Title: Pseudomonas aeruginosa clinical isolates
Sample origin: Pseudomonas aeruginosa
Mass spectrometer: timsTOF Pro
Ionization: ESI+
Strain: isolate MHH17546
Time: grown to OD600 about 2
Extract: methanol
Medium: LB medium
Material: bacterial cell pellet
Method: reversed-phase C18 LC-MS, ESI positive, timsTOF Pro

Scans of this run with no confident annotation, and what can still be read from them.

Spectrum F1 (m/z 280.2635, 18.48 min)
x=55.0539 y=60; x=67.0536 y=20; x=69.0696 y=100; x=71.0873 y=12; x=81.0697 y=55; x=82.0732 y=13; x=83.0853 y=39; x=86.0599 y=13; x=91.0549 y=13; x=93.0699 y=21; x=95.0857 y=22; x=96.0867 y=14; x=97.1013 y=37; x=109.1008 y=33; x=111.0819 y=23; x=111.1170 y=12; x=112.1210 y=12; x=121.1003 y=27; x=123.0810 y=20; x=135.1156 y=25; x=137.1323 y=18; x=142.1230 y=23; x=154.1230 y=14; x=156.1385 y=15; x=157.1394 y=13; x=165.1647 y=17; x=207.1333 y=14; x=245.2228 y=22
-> Tentatively the lipid FA 18:2 amide (C18H33NO, [M+H]+).

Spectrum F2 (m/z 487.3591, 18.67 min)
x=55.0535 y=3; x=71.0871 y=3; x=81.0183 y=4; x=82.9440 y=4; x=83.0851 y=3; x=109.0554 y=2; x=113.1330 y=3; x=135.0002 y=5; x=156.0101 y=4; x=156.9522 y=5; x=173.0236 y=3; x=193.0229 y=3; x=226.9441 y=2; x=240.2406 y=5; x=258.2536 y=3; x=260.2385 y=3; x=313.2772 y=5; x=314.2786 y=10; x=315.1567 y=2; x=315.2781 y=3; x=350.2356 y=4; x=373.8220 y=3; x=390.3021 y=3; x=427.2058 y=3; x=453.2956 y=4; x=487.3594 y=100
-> Low-mass fragments fit 113.1330 C8H17+, 83.0851 C6H11+.

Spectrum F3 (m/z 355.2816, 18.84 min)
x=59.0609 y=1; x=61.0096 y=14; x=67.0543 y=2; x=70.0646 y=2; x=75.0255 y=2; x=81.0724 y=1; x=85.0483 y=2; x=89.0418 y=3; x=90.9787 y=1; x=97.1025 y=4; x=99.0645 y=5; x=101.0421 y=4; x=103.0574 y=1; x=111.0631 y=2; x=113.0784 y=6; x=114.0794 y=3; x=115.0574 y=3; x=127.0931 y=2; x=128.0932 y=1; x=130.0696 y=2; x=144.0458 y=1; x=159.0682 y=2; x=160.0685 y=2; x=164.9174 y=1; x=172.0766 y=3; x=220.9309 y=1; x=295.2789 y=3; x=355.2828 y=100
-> Low-mass fragments fit 70.0646 C4H8N+, 67.0543 C5H7+, 59.0609 C2H7N2+.

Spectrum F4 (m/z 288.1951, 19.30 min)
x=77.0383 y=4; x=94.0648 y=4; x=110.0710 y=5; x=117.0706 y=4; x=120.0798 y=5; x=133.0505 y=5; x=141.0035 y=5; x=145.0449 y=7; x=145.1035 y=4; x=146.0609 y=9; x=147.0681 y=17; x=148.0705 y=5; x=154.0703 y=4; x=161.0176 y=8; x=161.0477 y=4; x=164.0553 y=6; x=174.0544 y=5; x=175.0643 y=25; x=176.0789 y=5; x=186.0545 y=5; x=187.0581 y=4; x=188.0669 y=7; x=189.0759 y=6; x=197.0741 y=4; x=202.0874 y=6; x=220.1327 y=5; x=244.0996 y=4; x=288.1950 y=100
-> Mass differences fit C5H8 to 220.1327. Assigned ions: 220.1327 C13H18NO2+, 174.0544 C10H8NO2+, 146.0609 C9H8NO+, 77.0383 C6H5+. Ion formula probably C18H26NO2+.

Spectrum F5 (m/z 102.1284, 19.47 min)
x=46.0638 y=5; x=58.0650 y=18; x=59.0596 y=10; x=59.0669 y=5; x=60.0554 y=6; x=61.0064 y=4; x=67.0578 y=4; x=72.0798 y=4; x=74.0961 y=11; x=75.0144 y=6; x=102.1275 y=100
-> Mass differences fit C2H4 to 74.0961. Low-mass fragments fit 74.0961 C4H12N+, 58.0650 C3H8N+.

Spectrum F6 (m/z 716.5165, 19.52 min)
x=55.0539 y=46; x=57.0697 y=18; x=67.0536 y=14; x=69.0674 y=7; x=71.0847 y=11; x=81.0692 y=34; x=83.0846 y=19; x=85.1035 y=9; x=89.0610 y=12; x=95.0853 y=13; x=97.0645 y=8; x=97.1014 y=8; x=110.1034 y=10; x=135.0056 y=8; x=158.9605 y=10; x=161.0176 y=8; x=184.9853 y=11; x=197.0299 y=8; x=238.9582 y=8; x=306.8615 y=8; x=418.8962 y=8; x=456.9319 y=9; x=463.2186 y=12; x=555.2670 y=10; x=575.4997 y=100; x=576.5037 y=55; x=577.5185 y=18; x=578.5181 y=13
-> Mass differences fit C2H8NO4P to 575.4997. Low-mass fragments fit 67.0536 C5H7+, 57.0697 C4H9+, 55.0539 C4H7+.

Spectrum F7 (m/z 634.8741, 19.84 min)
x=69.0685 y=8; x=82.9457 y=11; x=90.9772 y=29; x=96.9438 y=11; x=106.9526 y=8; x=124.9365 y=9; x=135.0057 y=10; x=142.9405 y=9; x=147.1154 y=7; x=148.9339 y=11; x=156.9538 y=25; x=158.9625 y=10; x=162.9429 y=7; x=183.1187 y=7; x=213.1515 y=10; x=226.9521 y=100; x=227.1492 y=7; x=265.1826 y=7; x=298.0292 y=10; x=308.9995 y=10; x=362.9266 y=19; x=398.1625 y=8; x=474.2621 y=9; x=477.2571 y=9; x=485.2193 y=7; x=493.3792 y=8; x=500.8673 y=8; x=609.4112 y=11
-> Likely inorganic or metal-containing ion. A better scan would help confirm this.

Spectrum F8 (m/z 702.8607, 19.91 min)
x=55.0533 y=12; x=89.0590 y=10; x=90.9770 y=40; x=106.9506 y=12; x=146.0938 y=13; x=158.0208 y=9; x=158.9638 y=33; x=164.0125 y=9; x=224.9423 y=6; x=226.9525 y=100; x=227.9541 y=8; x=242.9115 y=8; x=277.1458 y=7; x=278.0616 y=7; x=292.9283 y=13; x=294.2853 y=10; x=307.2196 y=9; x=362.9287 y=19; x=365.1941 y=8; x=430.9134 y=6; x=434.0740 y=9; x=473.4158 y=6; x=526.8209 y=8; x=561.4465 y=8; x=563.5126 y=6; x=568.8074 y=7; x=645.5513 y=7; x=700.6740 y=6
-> Reads as salt cluster ion (C7H14O21P2Na9+). A better scan would help confirm this.

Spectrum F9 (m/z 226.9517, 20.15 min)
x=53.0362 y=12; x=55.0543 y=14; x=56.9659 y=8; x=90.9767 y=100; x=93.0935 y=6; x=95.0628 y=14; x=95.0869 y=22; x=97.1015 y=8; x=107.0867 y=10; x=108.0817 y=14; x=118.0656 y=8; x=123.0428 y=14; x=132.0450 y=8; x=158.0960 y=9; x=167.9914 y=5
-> No annotation.

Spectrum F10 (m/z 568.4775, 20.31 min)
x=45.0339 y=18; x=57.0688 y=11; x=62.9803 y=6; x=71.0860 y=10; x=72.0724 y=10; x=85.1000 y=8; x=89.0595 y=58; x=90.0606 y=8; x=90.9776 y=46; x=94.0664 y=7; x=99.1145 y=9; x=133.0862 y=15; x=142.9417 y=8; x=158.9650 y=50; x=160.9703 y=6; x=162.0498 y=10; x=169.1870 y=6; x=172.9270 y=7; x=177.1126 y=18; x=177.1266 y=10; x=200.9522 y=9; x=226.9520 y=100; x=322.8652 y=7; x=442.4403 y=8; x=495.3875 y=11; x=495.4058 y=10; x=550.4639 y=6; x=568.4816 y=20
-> Assigned ions: 495.3875 C26H55O8+, 177.1266 C12H17O+, 71.0860 C5H11+, 45.0339 C2H5O+. C30H66NO8+; most likely C30H62O8 as [M+NH4]+. No structure assigned. Much of the strong signal is not assigned to this ion.

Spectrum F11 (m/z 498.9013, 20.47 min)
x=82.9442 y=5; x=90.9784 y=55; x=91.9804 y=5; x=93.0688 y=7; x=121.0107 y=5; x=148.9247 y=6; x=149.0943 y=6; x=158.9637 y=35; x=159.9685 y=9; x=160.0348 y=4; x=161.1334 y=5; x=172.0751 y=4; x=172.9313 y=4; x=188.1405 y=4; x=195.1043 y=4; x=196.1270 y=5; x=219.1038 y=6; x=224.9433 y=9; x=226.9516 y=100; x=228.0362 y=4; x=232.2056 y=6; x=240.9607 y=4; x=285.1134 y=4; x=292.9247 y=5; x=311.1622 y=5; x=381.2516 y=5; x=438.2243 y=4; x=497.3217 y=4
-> Reads as salt cluster ion (C7H3O10F6Na6+).

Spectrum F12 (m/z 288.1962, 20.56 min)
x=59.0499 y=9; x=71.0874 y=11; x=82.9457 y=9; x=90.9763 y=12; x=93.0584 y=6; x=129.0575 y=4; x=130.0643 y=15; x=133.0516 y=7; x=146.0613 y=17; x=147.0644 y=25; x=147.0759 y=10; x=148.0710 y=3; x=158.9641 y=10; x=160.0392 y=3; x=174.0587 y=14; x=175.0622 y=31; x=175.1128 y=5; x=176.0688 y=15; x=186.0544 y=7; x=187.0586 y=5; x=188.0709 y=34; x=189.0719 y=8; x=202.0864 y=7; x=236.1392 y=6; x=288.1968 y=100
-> Composition C18H26NO2+; not identified further. A better scan would help confirm this.

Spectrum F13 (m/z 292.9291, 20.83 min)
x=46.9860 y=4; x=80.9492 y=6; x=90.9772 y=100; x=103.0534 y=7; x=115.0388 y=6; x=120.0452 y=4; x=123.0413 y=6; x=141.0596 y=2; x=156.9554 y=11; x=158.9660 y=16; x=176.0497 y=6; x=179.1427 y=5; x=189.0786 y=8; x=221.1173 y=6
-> Likely inorganic or metal-containing ion.

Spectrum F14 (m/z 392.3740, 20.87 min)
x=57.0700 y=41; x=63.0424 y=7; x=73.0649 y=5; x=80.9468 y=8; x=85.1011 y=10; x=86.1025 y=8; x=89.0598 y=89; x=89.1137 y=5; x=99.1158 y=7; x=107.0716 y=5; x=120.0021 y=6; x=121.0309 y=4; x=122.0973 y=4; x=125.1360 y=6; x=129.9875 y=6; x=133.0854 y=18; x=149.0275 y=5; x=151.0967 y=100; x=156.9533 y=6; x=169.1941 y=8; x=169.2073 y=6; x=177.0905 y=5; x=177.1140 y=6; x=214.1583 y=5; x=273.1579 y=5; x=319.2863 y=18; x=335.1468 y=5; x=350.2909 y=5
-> Main product ions: 151.0967 C6H15O4+, 85.1011 C6H13+, 57.0700 C4H9+. C22H50NO4+; most likely C22H46O4 as [M+NH4]+. No structure assigned. Class: Organooxygen compounds.

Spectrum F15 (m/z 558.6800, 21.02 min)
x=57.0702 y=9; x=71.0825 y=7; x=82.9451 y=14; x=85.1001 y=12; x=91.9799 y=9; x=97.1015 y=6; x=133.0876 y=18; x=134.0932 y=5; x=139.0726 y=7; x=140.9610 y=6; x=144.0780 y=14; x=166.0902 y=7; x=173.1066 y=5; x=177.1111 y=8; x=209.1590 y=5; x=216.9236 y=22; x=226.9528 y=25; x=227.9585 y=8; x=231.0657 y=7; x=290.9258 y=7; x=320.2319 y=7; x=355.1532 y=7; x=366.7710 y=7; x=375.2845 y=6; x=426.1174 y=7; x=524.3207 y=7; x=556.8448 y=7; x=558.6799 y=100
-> Low-mass fragments fit 97.1015 C7H13+, 57.0702 C4H9+.

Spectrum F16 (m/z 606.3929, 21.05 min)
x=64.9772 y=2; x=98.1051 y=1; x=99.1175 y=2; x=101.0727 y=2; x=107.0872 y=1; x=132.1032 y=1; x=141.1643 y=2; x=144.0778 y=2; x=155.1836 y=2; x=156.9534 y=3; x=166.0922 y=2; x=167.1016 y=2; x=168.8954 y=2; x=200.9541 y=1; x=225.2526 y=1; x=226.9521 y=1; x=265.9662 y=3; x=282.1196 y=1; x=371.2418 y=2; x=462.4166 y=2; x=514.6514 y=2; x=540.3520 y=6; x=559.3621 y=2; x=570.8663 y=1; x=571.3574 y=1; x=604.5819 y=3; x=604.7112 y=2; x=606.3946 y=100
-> Mass differences fit H2O + NH3 to 571.3574. Low-mass fragments fit 141.1643 C10H21+.

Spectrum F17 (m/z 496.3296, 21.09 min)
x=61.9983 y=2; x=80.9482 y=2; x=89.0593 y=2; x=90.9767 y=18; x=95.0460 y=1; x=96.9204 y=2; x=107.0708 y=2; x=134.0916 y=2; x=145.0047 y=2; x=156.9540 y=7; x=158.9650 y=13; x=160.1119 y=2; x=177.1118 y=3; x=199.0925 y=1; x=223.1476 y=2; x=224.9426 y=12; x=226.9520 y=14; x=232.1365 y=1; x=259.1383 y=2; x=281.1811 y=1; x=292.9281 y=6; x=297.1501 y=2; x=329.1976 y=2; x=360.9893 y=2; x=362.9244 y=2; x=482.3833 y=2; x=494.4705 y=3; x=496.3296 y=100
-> Low-mass fragments fit 160.1119 C11H14N+, 107.0708 C4H11O3+, 89.0593 C4H9O2+.

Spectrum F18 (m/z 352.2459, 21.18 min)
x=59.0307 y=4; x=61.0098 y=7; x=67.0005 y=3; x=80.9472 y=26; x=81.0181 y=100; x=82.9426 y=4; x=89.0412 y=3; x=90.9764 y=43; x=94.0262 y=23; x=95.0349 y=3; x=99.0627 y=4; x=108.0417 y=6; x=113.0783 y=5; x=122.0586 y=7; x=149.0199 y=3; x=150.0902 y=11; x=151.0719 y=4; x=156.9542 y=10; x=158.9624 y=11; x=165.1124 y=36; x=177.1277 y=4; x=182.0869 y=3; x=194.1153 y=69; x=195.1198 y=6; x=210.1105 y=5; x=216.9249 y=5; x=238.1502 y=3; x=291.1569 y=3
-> C18H35NNaO4+; most likely C18H35NO4 as [M+Na]+. No structure assigned. A better scan would help confirm this.
Chance of each structure for C18H35NO4 [M+Na]+: CCCCCCCCC1OOC(CCCCCCCC(N)=O)O1 (in silico): 14%; none of these: 86%

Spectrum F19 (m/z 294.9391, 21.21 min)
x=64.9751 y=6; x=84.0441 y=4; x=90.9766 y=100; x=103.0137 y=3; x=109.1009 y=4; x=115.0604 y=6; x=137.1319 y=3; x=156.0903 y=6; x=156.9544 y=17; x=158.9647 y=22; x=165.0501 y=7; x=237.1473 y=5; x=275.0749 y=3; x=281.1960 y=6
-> Reads as salt cluster ion (C4O4F6Na3+).
